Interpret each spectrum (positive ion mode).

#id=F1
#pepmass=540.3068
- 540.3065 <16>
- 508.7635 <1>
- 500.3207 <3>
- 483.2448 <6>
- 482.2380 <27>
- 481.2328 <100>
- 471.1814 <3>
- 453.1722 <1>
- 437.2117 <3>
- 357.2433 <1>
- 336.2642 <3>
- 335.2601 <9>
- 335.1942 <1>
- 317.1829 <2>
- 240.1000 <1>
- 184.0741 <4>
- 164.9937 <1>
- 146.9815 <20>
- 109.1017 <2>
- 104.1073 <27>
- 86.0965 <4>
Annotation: Ion C26H48NNaO7P+, likely [M+Na]+ of C26H48NO7P; structure open. Class: Glycerophospholipids. (p = 0.96). It comes off at 390 s.
Annotated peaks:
  m/z 86.0965 C5H12N+
  m/z 104.1073 C5H14NO+
  m/z 146.9815 C2H5NaO4P+
  m/z 335.2601 C21H35O3+
  m/z 481.2328 C23H39NaO7P+ loss of C3H9N
  m/z 540.3065 C26H48NNaO7P+ precursor

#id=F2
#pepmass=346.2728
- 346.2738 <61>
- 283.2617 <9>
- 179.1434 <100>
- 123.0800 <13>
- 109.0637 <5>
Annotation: Probably NAE 18:2, C20H37NO2, as [M+Na]+. This ion alone may not settle the call. (p = 0.75). It comes off at 461 s.
Annotated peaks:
  m/z 109.0637 C5H10NaO+
  m/z 123.0800 C8H11O+
  m/z 179.1434 C12H19O+
  m/z 283.2617 C18H35O2+ loss of C2H2NNa
  m/z 346.2738 C20H37NNaO2+ precursor

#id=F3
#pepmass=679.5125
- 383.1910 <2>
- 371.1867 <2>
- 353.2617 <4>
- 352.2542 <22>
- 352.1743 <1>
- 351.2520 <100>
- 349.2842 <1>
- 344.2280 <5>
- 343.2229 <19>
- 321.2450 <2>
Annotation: Tentative composition C38H72NaO8+. This ion alone may not settle the call. (p = 0.59). It comes off at 475 s.

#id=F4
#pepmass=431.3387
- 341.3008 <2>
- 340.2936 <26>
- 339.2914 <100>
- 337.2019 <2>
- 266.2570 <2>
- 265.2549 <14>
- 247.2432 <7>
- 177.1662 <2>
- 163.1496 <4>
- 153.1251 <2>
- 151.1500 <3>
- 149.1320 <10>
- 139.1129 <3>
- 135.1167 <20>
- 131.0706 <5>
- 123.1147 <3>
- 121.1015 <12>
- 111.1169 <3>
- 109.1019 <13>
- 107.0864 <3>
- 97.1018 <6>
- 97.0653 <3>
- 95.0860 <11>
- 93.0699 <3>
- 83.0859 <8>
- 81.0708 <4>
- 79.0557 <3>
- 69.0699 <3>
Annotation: [M+H]+ of C24H46O6; a weak lead is [2-(2,3-dihydroxypropoxy)-3-hydroxypropyl] octadec-9-enoate, CCCCCCCCC=CCCCCCCCC(=O)OCC(CO)OCC(O)CO or something close to it. (p = 0.52). It comes off at 494 s.
Annotated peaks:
  m/z 83.0859 C6H11+
  m/z 95.0860 C7H11+
  m/z 97.1018 C7H13+
  m/z 109.1019 C8H13+
  m/z 121.1015 C9H13+
  m/z 131.0706 C6H11O3+
  m/z 135.1167 C10H15+
  m/z 149.1320 C11H17+
  m/z 163.1496 C12H19+
  m/z 265.2549 C18H33O+
  m/z 339.2914 C21H39O3+ loss of C3H8O3
Ranked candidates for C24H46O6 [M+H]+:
  Diglyceryl monooleate, CCCCCCCCC=CCCCCCCCC(=O)OCC(O)COCC(O)CO 0.18
  [2-(2,3-dihydroxypropoxy)-3-hydroxypropyl] octadec-9-enoate, CCCCCCCCC=CCCCCCCCC(=O)OCC(CO)OCC(O)CO 0.15
  CCCCCCCCC=CCCCCCCCC(=O)OC(CO)COCC(O)CO 0.10
  something else 0.57

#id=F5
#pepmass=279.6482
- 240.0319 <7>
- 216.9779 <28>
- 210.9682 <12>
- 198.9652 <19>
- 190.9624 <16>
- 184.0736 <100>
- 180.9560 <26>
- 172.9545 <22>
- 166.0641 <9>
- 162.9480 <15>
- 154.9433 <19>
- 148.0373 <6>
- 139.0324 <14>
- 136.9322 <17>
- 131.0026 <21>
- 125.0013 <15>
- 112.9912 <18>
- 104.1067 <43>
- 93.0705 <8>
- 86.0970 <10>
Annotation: Reads as inorganic or metal-containing ion. A better scan would help confirm this. (p = 0.69). It comes off at 410 s.

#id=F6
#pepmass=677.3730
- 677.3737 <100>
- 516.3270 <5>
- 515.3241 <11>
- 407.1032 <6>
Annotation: Tentative composition C31H58NaO14+. It comes off at 416 s.

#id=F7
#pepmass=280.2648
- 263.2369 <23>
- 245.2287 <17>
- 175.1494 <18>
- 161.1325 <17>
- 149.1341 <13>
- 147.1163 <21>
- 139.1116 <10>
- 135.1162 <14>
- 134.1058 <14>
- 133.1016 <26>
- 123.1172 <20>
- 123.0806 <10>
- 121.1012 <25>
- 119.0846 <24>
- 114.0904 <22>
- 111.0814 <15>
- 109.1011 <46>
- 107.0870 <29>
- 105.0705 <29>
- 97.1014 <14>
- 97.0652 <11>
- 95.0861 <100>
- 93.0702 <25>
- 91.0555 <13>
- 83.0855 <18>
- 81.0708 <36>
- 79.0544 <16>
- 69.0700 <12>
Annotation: Tentatively the lipid FA 18:2 amide (C18H33NO, [M+H]+). (p = 0.64). It comes off at 479 s.
Annotated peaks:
  m/z 69.0700 C5H9+
  m/z 79.0544 C6H7+
  m/z 81.0708 C6H9+
  m/z 83.0855 C6H11+
  m/z 91.0555 C7H7+
  m/z 93.0702 C7H9+
  m/z 95.0861 C7H11+
  m/z 97.0652 C6H9O+
  m/z 97.1014 C7H13+
  m/z 105.0705 C8H9+
  m/z 107.0870 C8H11+
  m/z 109.1011 C8H13+
  m/z 111.0814 C7H11O+
  m/z 114.0904 C6H12NO+
  m/z 119.0846 C9H11+
  m/z 121.1012 C9H13+
  m/z 123.0806 C8H11O+
  m/z 123.1172 C9H15+
  m/z 133.1016 C10H13+
  m/z 135.1162 C10H15+
  m/z 139.1116 C9H15O+
  m/z 147.1163 C11H15+
  m/z 149.1341 C11H17+
  m/z 245.2287 C18H29+ loss of H2O + NH3
  m/z 263.2369 C18H31O+ loss of NH3

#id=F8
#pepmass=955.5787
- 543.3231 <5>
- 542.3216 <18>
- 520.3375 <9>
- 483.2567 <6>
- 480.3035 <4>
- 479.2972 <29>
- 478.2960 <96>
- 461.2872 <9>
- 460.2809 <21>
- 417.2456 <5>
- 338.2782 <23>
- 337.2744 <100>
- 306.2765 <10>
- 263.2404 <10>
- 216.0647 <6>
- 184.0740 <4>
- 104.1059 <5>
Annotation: Tentative composition C46H89N2O14P2+. (p = 0.82). It comes off at 407 s.
Annotated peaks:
  m/z 337.2744 C21H37O3+

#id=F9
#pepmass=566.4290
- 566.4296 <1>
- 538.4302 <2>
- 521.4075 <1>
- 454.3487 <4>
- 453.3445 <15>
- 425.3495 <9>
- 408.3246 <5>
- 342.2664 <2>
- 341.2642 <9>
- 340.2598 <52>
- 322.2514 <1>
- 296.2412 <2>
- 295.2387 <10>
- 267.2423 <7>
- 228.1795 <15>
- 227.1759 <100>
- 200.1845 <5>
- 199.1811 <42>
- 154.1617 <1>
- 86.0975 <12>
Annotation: [M+H]+ of C30H55N5O5; a weak lead is Viscumamide, CCC(C)C1NC(=O)C(CC(C)C)NC(=O)C(C(C)CC)NC(=O)C(CC(C)C)NC(=O)C(CC(C)C)NC1=O or something close to it. Class: Carboxylic acids and derivatives. (p = 0.52). It comes off at 430 s.
Annotated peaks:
  m/z 86.0975 C5H12N+
  m/z 199.1811 C11H23N2O+
  m/z 227.1759 C12H23N2O2+
  m/z 295.2387 C17H31N2O2+
  m/z 340.2598 C18H34N3O3+
  m/z 425.3495 C23H45N4O3+
  m/z 453.3445 C24H45N4O4+
  m/z 566.4296 C30H56N5O5+ precursor
Ranked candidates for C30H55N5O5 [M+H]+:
  CC(C)CC1NC(=O)C(CC(C)C)NC(=O)C(CC(C)C)NC(=O)C(CC(C)C)NC(=O)C(CC(C)C)NC1=O 0.19
  Viscumamide, CCC(C)C1NC(=O)C(CC(C)C)NC(=O)C(C(C)CC)NC(=O)C(CC(C)C)NC(=O)C(CC(C)C)NC1=O 0.13
  Clavatustide C, CCC(C)C1NC(=O)C(CC(C)C)NC(=O)C(CC(C)C)NC(=O)C(CC(C)C)NC(=O)C(C(C)CC)NC1=O 0.07
  Cyclo-(L-Ile-Leu-Leu-Leu-Leu), CCC(C)C1NC(=O)C(CC(C)C)NC(=O)C(CC(C)C)NC(=O)C(CC(C)C)NC(=O)C(CC(C)C)NC1=O 0.07
  something else 0.54

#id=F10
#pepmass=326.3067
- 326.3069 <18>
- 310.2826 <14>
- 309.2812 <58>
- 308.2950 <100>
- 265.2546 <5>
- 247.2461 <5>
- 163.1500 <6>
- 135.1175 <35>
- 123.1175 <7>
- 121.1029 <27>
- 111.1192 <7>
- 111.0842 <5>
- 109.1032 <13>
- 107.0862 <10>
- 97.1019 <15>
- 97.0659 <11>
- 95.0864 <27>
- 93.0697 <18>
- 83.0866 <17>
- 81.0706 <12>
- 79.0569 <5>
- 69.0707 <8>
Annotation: Tentatively the lipid NAE 18:1 (C20H39NO2, [M+H]+). (p = 0.52). It comes off at 490 s.
Annotated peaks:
  m/z 69.0707 C5H9+
  m/z 81.0706 C6H9+
  m/z 83.0866 C6H11+
  m/z 93.0697 C7H9+
  m/z 95.0864 C7H11+
  m/z 97.0659 C6H9O+
  m/z 97.1019 C7H13+
  m/z 107.0862 C8H11+
  m/z 123.1175 C9H15+
  m/z 135.1175 C10H15+
  m/z 265.2546 C18H33O+ loss of C2H7NO
  m/z 308.2950 C20H38NO+ loss of H2O
  m/z 309.2812 C20H37O2+ loss of NH3
  m/z 326.3069 C20H40NO2+ precursor

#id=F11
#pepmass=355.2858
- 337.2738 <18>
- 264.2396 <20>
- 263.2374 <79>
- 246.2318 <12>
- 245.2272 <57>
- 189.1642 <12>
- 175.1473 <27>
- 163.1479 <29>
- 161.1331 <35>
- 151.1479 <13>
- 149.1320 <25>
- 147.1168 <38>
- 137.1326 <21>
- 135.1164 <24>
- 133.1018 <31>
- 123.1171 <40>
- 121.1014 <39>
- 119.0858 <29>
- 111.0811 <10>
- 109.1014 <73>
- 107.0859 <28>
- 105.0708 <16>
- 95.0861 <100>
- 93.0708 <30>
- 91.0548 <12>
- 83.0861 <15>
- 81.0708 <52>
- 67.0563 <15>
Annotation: Ion C21H39O4+, likely [M+H]+ of C21H38O4; structure open. (p = 0.95). It comes off at 489 s.
Annotated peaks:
  m/z 81.0708 C6H9+
  m/z 83.0861 C6H11+
  m/z 91.0548 C7H7+
  m/z 93.0708 C7H9+
  m/z 95.0861 C7H11+
  m/z 105.0708 C8H9+
  m/z 107.0859 C8H11+
  m/z 109.1014 C8H13+
  m/z 111.0811 C7H11O+
  m/z 119.0858 C9H11+
  m/z 121.1014 C9H13+
  m/z 123.1171 C9H15+
  m/z 133.1018 C10H13+
  m/z 135.1164 C10H15+
  m/z 137.1326 C10H17+
  m/z 147.1168 C11H15+
  m/z 149.1320 C11H17+
  m/z 151.1479 C11H19+
  m/z 161.1331 C12H17+
  m/z 163.1479 C12H19+
  m/z 175.1473 C13H19+
  m/z 189.1642 C14H21+
  m/z 245.2272 C18H29+
  m/z 263.2374 C18H31O+ loss of C3H8O3
  m/z 337.2738 C21H37O3+ loss of H2O

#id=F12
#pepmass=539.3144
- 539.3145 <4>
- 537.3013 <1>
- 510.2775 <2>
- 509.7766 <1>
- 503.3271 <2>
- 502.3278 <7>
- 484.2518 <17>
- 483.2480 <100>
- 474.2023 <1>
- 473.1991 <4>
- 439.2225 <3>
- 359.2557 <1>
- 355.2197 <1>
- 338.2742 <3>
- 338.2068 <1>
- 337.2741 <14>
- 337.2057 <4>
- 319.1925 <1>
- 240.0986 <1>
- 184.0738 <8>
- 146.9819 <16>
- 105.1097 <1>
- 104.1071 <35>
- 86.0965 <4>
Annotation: Tentative composition C27H49NaO7P+. This ion alone may not settle the call. (p = 0.88). It comes off at 410 s.
Annotated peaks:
  m/z 146.9819 C2H5NaO4P+
  m/z 483.2480 C23H41NaO7P+ loss of C4H8
  m/z 539.3145 C27H49NaO7P+ precursor

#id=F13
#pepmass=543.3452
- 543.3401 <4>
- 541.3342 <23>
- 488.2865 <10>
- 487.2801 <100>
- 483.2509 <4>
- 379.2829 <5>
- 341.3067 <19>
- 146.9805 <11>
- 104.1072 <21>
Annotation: Tentatively the lipid LPS 18:0 (C24H48NO9P, [M+NH4]+). This ion alone may not settle the call. (p = 0.51). It comes off at 460 s.
Annotated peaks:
  m/z 104.1072 C5H14NO+
  m/z 487.2801 C20H44N2O9P+ loss of C4H8

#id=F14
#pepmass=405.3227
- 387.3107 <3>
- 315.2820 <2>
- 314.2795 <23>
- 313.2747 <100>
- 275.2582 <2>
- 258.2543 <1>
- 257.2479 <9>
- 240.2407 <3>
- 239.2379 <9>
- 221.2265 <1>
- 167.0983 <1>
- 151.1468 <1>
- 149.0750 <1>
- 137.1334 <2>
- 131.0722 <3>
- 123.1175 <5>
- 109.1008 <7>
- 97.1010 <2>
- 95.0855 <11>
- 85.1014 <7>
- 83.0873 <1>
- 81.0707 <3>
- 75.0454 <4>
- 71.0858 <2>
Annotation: [M+H]+ of C22H44O6; a weak lead is [3-(2,3-dihydroxypropoxy)-2-hydroxypropyl] hexadecanoate, CCCCCCCCCCCCCCCC(=O)OCC(O)COCC(O)CO or something close to it. (p = 0.51). It comes off at 484 s.
Annotated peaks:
  m/z 85.1014 C6H13+
  m/z 95.0855 C7H11+
  m/z 109.1008 C8H13+
  m/z 123.1175 C9H15+
  m/z 239.2379 C16H31O+
  m/z 257.2479 C16H33O2+
  m/z 313.2747 C19H37O3+ loss of C3H8O3
Ranked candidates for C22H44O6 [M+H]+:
  [3-(2,3-dihydroxypropoxy)-2-hydroxypropyl] hexadecanoate, CCCCCCCCCCCCCCCC(=O)OCC(O)COCC(O)CO 0.29
  CCCCCCCCCCCCCCCC(=O)OC(CO)COCC(O)CO (in silico) 0.03
  something else 0.68

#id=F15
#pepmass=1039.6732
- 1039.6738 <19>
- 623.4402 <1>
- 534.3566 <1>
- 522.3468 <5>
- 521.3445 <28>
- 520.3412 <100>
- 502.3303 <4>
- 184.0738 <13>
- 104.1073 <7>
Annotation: Tentative composition C52H101N2O14P2+. A better scan would help confirm this. Some main peaks are unassigned, so the spectrum may be mixed. It comes off at 408 s.

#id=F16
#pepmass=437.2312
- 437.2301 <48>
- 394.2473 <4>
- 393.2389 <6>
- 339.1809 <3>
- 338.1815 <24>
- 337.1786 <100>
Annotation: Tentative composition C25H34NaO5+. (p = 0.66). It comes off at 443 s.
Annotated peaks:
  m/z 393.2389 C24H34NaO3+ loss of CO2
  m/z 437.2301 C25H34NaO5+ precursor

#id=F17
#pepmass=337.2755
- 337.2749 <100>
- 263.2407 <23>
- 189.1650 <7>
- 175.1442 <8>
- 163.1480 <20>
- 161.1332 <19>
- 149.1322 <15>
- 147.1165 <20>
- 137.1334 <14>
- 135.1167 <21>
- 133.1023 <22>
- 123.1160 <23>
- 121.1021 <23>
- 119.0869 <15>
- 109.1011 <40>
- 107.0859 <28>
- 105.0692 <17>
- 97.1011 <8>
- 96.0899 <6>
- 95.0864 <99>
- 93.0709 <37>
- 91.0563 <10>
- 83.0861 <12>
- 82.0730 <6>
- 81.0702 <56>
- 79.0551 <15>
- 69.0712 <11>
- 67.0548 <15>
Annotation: Ion C21H37O3+, likely [M+H-H2O]+ of C21H38O4; structure open. (p = 0.86). It comes off at 488 s.
Annotated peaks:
  m/z 67.0548 C5H7+
  m/z 69.0712 C5H9+
  m/z 79.0551 C6H7+
  m/z 81.0702 C6H9+
  m/z 83.0861 C6H11+
  m/z 93.0709 C7H9+
  m/z 95.0864 C7H11+
  m/z 97.1011 C7H13+
  m/z 105.0692 C8H9+
  m/z 107.0859 C8H11+
  m/z 109.1011 C8H13+
  m/z 119.0869 C9H11+
  m/z 121.1021 C9H13+
  m/z 123.1160 C9H15+
  m/z 133.1023 C10H13+
  m/z 135.1167 C10H15+
  m/z 137.1334 C10H17+
  m/z 147.1165 C11H15+
  m/z 149.1322 C11H17+
  m/z 161.1332 C12H17+
  m/z 163.1480 C12H19+
  m/z 189.1650 C14H21+
  m/z 337.2749 C21H37O3+ precursor

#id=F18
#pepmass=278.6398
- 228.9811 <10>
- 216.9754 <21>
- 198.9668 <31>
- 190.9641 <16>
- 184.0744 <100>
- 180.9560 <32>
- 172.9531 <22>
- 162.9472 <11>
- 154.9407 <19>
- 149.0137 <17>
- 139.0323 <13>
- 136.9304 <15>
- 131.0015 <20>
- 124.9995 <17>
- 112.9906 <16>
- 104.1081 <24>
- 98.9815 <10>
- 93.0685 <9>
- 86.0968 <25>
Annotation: No annotation. It comes off at 390 s.

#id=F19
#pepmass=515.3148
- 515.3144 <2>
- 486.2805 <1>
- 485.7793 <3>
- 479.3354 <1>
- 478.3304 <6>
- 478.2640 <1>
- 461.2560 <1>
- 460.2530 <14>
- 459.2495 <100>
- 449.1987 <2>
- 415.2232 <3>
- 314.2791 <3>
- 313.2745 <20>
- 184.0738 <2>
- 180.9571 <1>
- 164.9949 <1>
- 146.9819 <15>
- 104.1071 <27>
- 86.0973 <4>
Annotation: Losses from the precursor: C4H8 to 459.2495. Low-mass fragments fit 104.1071 C5H14NO+. Commonly read as 104.1071 (choline), though other structures fit. It comes off at 421 s.

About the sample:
Source given for the study: food metagenome
Acquired on: maXis
Study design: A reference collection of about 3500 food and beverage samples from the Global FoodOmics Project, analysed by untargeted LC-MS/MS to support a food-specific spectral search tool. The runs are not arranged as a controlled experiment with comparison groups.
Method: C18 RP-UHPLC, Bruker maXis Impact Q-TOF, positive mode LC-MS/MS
Extract: ethanol
Material: food and beverage
Study: Global Foodomics dataset 3500
Keywords: food
